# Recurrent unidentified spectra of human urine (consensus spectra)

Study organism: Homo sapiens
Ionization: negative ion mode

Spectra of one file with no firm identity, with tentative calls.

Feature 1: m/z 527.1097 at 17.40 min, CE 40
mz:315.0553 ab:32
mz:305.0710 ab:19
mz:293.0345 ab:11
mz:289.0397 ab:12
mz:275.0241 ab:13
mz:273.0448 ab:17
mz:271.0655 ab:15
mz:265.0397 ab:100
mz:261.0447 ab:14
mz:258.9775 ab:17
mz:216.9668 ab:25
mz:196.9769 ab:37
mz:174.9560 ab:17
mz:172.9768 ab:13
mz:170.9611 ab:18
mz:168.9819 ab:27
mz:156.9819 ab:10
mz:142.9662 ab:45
No formula scored well. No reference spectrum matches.

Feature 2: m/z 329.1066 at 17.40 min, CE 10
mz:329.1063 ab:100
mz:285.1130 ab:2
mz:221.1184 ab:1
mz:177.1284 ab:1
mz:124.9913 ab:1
C15H21O6S-; most likely C15H22O6S as [M-H]-. No structure assigned. (p = 0.93).
Structure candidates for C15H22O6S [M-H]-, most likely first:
2-[3-(1-adamantyl)-3-oxopropanoyl]oxyethanesulfonic acid, O=C(CC(=O)C12CC3CC(CC(C3)C1)C2)OCCS(=O)(=O)O 0.26
other 0.74
Peak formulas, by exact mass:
124.9913 = C2H5O4S-
177.1284 = C12H17O-
221.1184 = C13H17O3-
329.1063 = precursor

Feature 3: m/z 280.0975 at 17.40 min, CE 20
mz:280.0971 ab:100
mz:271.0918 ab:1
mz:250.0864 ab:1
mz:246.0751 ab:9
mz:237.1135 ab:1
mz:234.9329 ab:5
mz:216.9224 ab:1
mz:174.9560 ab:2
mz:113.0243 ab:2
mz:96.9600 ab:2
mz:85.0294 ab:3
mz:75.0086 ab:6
Precursor loses CH2O to 250.0864. By mass alone: 113.0243 C5H5O3-, 85.0294 C4H5O2-, 75.0086 C2H3O3-. Possible markers: 113.0243 (hexuronic acid or hexose fragment). No formula scored well. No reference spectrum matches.

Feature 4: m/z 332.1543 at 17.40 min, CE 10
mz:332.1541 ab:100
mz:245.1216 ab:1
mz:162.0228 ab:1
C15H26NO5S-; most likely C15H27NO5S as [M-H]-. No structure assigned. This scan alone may not settle the call. (p = 0.86).
Peak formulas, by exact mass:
162.0228 = C5H8NO3S-
245.1216 = C12H21O3S- (C3H5NO2 lost)
332.1541 = precursor

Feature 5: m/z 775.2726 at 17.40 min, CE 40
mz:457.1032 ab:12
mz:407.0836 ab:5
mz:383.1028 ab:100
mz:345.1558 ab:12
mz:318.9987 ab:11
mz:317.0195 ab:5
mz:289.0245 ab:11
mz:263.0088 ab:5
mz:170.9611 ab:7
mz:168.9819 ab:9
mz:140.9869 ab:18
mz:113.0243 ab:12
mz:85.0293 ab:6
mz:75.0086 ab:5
By mass alone: 113.0243 C5H5O3-, 85.0293 C4H5O2-. No formula scored well. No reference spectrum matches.

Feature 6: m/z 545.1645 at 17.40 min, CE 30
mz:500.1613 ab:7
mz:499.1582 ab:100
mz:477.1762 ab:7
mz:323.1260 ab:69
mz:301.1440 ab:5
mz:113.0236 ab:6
Precursor loses CH2O2 to 499.1582. Formula candidates: C22H29N2O14- (100% of fragment height). Under C22H29N2O14-: peaks explained: 499.1582 C21H27N2O12-, 323.1260 C15H19N2O6-, 301.1440 C18H21O4-, 113.0236 C5H5O3-. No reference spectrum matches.

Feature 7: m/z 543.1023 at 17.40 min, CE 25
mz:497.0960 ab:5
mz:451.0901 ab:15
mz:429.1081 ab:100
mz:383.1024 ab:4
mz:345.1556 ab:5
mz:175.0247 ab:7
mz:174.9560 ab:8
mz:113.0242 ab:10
By mass alone: 113.0242 C5H5O3-. Formula candidates: C19H27O16S- (97% of fragment height). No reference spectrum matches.

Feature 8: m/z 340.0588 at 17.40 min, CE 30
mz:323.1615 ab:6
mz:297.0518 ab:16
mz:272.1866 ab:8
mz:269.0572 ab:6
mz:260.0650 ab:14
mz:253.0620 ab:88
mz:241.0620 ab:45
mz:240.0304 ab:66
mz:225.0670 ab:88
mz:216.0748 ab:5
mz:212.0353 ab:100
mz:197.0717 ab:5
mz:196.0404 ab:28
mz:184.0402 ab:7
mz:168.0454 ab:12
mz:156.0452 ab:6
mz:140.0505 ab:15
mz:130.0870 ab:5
Precursor loses HNCO to 297.0518. Formula candidates: C16H10N3O6- (82% of fragment height). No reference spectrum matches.

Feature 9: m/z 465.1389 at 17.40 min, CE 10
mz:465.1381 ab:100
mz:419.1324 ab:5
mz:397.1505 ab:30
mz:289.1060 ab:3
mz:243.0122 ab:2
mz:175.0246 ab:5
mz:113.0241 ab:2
Precursor loses CH2O2 to 419.1324. By mass alone: 113.0241 C5H5O3-. Formula candidates: C26H25O6S- (95% of fragment height). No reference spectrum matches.

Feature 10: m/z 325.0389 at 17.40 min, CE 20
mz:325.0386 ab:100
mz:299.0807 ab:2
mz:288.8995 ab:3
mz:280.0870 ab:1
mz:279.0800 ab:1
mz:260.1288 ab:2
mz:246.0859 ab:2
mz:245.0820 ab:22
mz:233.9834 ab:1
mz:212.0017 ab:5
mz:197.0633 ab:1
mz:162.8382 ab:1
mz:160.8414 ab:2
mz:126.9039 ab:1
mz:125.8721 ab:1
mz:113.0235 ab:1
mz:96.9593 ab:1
C14H13O7S-; most likely C14H14O7S as [M-H]-. No structure assigned. (p = 0.86).
Peak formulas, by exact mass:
96.9593 = HO4S-
113.0235 = C5H5O3-
245.0820 = C14H13O4- (SO3 lost)
325.0386 = precursor

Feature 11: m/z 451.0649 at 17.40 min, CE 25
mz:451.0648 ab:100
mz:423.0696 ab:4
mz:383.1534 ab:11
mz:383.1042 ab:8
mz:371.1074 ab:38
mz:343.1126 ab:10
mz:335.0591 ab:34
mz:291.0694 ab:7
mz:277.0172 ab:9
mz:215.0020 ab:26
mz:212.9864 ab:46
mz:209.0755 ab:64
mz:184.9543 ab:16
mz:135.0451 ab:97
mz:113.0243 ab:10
Precursor loses SO3 to 371.1074. By mass alone: 113.0243 C5H5O3-. Formula candidates: C19H19N2O7S2- (89% of fragment height). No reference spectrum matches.

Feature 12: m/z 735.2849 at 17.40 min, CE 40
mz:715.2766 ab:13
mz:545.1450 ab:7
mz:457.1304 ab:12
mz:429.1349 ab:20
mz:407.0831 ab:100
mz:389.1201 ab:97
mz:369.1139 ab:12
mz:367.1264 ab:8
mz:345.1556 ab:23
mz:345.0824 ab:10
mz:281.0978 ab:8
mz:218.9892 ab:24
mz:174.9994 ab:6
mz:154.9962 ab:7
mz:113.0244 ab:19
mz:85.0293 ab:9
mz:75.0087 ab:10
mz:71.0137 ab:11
Precursor loses HF to 715.2766. By mass alone: 113.0244 C5H5O3-, 85.0293 C4H5O2-, 75.0087 C2H3O3-, 71.0137 C3H3O2-. Possible markers: 113.0244 (hexuronic acid or hexose fragment). No formula scored well. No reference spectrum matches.

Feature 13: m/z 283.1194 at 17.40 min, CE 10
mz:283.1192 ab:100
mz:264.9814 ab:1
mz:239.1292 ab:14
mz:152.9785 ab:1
C14H19O6-; most likely C14H20O6 as [M-H]-. No structure assigned. (p = 0.76).
Peak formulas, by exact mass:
239.1292 = C13H19O4- (CO2 lost)
283.1192 = precursor

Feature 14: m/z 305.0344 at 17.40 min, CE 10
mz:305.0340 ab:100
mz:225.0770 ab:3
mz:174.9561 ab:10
C11H13O8S-; most likely C11H14O8S as [M-H]-. No structure assigned. This scan alone may not settle the call. (p = 0.92).
Peak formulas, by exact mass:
174.9561 = CH3O8S-
225.0770 = C11H13O5- (SO3 lost)
305.0340 = precursor

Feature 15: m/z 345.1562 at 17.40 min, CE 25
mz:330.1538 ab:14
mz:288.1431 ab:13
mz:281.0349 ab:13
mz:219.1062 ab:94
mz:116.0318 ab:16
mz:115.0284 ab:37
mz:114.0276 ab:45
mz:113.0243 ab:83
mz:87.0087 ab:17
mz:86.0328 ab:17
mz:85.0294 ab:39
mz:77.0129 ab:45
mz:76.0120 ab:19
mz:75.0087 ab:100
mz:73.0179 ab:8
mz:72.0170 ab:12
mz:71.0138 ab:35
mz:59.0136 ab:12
C16H25O8-; most likely C16H26O8 as [M-H]-. No structure assigned. Some main peaks are unassigned, so the spectrum may be mixed.

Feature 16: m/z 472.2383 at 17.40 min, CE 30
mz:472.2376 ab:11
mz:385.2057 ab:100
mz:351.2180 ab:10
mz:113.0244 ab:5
Formula candidates: C23H38NO7S- (71% of fragment height). Top candidate: [M-H]- of C23H39NO7S. Under C23H38NO7S-: fragment formulas: 385.2057 C20H33O5S-, 351.2180 C20H31O5-, 113.0244 C5H5O3-. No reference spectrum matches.

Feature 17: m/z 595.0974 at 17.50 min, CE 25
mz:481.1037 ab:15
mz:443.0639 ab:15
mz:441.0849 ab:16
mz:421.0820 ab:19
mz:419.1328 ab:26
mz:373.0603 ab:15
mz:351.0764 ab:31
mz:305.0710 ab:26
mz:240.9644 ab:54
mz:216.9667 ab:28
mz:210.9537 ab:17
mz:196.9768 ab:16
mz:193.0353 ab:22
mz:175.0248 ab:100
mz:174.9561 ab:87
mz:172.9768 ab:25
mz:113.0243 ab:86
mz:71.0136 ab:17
By mass alone: 113.0243 C5H5O3-, 71.0136 C3H3O2-. Possible markers: 113.0243 (hexuronic acid or hexose fragment). Formula candidates: C17H29N2O17P2- (100% of fragment height). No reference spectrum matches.

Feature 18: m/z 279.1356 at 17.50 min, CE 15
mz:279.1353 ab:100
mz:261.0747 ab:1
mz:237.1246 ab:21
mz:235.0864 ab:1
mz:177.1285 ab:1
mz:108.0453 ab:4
Best ion formula, uncertain: C14H19N2O4-. (p = 0.65).
Peak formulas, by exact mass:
108.0453 = C6H6NO-
177.1285 = C12H17O-
237.1246 = C12H17N2O3- (C2H2O lost)
279.1353 = precursor

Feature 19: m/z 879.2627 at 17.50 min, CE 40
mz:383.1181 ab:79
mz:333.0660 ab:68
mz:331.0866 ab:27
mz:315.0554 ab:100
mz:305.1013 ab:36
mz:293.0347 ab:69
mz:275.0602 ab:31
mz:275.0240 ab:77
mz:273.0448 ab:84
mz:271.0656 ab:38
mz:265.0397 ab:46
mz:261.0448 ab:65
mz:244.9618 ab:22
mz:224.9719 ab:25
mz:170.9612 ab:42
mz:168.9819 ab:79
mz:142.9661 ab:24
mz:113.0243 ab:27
By mass alone: 113.0243 C5H5O3-. Possible markers: 113.0243 (hexuronic acid or hexose fragment). No formula scored well. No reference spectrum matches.

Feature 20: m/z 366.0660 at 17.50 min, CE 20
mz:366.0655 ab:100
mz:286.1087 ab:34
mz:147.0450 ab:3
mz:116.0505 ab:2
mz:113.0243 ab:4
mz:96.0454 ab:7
Precursor loses SO3 to 286.1087. Formula candidates: C16H16NO7S- (100% of fragment height). Top candidate: [M-H]- of C16H17NO7S. Under C16H16NO7S-: main product ions: 286.1087 C16H16NO4-, 147.0450 C9H7O2-, 116.0505 C8H6N-, 113.0243 C5H5O3-, 96.0454 C5H6NO-. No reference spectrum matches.

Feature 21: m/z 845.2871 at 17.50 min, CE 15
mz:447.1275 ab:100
Best ion formula, uncertain: C41H49O19-. (p = 0.52).
Peak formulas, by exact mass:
447.1275 = C22H23O10-

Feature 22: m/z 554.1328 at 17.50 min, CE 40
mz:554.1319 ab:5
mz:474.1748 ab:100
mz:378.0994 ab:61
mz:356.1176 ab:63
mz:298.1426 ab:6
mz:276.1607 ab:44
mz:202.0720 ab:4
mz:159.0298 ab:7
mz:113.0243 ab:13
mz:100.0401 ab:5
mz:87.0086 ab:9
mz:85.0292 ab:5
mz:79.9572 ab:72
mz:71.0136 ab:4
Precursor loses SO3 to 474.1748, C6H8O6 to 378.0994. By mass alone: 113.0243 C5H5O3-, 87.0086 C3H3O3-. Formula candidates: C24H28NO12S- (100% of fragment height). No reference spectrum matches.

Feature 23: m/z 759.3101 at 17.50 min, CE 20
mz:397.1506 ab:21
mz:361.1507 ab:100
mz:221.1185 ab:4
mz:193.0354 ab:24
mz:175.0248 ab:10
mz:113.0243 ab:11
Formula candidates: C35H51O18- (100% of fragment height). Top candidate: [M-H]- of C35H52O18. Under C35H51O18-: assigned ions: 397.1506 C19H25O9-, 361.1507 C16H25O9-, 221.1185 C13H17O3-, 193.0354 C6H9O7-, 175.0248 C6H7O6-, 113.0243 C5H5O3-. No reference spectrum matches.

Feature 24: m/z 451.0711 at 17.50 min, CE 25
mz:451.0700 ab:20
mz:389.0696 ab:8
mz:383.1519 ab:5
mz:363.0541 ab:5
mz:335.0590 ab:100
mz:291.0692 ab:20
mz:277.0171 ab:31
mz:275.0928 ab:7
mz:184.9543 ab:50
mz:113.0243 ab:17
By mass alone: 113.0243 C5H5O3-. Possible markers: 113.0243 (hexuronic acid or hexose fragment). Formula candidates: C20H19O10S- (82% of fragment height). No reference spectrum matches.

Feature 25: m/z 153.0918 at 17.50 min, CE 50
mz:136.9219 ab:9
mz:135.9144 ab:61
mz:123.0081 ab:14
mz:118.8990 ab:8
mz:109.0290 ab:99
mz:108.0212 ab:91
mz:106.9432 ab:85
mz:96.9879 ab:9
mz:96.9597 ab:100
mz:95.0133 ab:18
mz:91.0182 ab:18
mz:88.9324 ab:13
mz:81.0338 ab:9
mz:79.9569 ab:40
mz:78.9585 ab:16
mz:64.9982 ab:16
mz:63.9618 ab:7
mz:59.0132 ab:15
Best ion formula, uncertain: C9H13O2-.
